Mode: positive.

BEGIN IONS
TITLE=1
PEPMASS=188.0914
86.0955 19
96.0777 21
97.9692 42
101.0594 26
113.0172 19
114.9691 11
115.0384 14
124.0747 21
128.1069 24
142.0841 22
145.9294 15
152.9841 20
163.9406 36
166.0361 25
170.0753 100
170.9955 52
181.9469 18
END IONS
Ion formula probably C8H14NO4+. Retention time: 0.7 min.

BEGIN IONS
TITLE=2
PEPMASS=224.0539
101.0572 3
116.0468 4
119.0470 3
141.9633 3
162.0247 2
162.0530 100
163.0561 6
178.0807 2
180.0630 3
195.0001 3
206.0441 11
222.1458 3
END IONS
Ion formula C10H10NO5+; adduct and structure open. A better scan would help confirm this. Retention time: 0.8 min.

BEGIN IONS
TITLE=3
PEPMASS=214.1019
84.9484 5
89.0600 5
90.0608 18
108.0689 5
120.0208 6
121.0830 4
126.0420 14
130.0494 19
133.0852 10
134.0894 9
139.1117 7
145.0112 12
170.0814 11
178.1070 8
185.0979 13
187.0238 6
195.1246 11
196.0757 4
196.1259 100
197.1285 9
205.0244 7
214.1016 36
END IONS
Small ions: 139.1117 C9H15O+. Retention time: 2.0 min.

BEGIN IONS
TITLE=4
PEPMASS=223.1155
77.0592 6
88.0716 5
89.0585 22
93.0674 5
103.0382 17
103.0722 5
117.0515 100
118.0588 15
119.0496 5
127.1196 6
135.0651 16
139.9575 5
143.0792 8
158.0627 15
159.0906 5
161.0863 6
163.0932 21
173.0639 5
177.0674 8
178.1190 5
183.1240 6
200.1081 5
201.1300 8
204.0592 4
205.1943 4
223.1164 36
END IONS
Losses from the precursor: C2H4O2 to 163.0932. Small ions: 103.0382 C4H7O3+, 77.0592 C3H9O2+. Retention time: 2.4 min.

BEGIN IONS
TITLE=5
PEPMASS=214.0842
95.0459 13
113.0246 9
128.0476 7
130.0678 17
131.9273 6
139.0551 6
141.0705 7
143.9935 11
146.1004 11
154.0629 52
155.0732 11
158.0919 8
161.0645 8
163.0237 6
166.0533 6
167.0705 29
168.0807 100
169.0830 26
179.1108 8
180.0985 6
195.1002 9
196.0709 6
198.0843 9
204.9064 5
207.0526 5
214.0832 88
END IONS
Losses from the precursor: C2H4O2 to 154.0629. Retention time: 2.5 min.

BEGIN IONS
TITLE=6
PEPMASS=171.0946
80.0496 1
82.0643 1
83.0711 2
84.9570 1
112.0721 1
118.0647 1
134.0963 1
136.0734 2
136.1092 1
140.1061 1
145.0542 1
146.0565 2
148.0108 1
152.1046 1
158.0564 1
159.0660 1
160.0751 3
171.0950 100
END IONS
Small ions: 82.0643 C5H8N+, 80.0496 C5H6N+. Retention time: 2.6 min.

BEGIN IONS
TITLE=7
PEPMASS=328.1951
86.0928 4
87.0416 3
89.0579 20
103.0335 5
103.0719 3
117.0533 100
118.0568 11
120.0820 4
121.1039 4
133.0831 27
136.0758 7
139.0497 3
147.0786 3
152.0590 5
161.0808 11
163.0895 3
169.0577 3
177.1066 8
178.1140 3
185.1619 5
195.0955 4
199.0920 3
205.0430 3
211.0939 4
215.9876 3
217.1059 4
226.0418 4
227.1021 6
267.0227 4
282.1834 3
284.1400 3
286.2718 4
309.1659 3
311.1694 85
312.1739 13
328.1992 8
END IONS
Ion formula probably C13H30NO8+. A better scan would help confirm this. Retention time: 2.7 min.

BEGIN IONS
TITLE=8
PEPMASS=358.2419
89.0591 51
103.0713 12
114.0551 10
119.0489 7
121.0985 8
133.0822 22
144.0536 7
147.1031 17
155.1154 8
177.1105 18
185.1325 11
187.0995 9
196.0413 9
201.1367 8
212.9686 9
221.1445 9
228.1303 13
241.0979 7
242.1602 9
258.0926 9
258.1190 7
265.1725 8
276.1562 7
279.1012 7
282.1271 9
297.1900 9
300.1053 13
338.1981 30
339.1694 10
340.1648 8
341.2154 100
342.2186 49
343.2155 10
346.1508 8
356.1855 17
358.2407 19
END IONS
Ion formula probably C15H36NO8+. A better scan would help confirm this. (p = 0.63). Retention time: 2.8 min.
Chance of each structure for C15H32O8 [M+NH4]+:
- COCCOCCOCCOCCOCCOCCOCCO, p=24%
- OCCCOCCOCCOCCOCCOCCOCCO, p=13%
- something else, p=63%
Peak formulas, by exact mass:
- 89.0591: C4H9O2+
- 119.0489: C8H7O+
- 185.1325: C14H17+
- 258.1190: C8H20NO8+
- 297.1900: C13H29O7+ (C2H7NO lost)
- 341.2154: C15H33O8+ (NH3 lost)
- 358.2407: C15H36NO8+ precursor

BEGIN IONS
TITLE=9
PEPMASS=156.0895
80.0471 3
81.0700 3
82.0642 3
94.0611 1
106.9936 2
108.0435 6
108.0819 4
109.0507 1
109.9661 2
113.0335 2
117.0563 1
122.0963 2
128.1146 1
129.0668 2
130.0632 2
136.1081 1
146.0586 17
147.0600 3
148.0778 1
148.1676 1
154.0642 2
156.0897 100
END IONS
Small ions: 113.0335 C4H5N2O2+, 82.0642 C5H8N+, 81.0700 C6H9+. Retention time: 2.9 min.

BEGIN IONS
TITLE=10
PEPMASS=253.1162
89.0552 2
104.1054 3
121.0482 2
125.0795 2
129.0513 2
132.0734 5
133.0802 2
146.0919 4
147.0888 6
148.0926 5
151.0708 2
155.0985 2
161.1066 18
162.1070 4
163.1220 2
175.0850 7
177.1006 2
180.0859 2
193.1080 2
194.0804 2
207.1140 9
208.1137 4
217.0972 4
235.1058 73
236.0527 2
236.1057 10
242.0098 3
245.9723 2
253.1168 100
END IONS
Losses from the precursor: H2O to 235.1058. Small ions: 161.1066 C10H13N2+, 146.0919 C5H12N3O2+. Retention time: 3.0 min.

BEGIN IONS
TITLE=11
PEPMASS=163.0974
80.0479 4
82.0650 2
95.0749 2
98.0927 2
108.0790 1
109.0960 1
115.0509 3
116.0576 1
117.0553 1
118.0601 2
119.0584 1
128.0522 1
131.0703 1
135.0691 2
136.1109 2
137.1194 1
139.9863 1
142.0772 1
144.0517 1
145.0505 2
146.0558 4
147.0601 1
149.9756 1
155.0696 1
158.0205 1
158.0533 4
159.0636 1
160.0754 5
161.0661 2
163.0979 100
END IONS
Losses from the precursor: CH4O to 131.0703, C2H6O to 117.0553. Small ions: 131.0703 C6H11O3+, 117.0553 C5H9O3+, 82.0650 C5H8N+. Retention time: 3.1 min.

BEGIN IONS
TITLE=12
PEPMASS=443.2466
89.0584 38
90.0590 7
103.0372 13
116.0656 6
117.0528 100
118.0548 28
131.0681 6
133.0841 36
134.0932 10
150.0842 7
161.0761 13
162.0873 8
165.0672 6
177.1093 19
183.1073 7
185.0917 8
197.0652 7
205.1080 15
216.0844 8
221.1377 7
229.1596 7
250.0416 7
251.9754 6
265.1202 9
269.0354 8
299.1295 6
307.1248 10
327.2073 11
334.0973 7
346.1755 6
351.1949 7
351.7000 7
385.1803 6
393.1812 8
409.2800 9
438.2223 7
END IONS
Ion formula probably C19H39O11+. A better scan would help confirm this. Much of the strong signal is not assigned to this ion. Retention time: 3.1 min.

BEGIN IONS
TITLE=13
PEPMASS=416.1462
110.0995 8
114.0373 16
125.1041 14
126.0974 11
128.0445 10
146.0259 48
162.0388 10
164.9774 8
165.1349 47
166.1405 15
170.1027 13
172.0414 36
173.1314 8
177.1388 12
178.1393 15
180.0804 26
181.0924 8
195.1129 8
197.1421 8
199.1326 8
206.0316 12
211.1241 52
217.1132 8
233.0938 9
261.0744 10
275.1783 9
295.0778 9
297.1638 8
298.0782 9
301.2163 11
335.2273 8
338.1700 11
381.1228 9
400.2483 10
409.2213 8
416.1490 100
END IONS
Small ions: 173.1314 C13H17+, 170.1027 C6H12N5O+. Retention time: 4.1 min.

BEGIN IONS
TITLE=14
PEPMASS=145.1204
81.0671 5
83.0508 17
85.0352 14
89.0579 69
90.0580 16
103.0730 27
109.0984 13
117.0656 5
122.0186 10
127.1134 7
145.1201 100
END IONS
Losses from the precursor: 2 H2O to 109.0984, C3H6 to 103.0730, C4H8 to 89.0579. Retention time: 4.7 min.

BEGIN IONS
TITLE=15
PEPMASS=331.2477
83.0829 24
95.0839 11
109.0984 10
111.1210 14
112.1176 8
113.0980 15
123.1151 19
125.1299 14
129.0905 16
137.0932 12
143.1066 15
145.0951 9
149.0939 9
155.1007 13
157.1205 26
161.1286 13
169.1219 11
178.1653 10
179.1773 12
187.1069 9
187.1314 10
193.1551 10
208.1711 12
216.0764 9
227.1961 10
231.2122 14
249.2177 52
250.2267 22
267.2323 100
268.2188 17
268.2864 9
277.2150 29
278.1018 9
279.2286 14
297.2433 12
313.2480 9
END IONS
Ion formula probably C18H35O5+. Much of the strong signal is not assigned to this ion. Retention time: 4.8 min.

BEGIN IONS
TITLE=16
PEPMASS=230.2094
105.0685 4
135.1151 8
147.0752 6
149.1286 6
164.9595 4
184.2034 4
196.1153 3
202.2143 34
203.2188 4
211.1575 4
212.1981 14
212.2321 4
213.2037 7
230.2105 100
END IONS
Losses from the precursor: H2O to 212.1981, CO to 202.2143, CH2O2 to 184.2034. Retention time: 5.3 min.

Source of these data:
Organism or sample type: Homo sapiens
Acquired on: maXis impact HD
Study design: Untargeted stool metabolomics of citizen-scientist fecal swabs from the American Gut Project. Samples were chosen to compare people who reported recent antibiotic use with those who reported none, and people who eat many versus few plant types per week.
Material: stool (fecal swab)
Extract: 90% ethanol-water
Method: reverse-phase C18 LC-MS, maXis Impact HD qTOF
Dataset: American Gut Phase 1 - Metabolomics
Accession: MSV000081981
